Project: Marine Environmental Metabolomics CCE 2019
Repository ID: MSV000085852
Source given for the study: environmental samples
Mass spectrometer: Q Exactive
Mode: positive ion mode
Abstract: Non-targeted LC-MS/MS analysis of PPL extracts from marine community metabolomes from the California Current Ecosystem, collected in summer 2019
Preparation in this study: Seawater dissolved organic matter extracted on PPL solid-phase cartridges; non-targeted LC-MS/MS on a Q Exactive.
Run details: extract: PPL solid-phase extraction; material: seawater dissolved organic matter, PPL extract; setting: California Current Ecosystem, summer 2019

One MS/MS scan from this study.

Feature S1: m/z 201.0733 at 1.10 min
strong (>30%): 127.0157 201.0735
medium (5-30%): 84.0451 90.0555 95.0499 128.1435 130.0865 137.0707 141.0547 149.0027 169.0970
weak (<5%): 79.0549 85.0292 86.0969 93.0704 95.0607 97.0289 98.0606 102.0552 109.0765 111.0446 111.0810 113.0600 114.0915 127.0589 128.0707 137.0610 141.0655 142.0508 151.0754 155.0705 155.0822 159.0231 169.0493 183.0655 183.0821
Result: Tentative composition C7H14NaO5+.
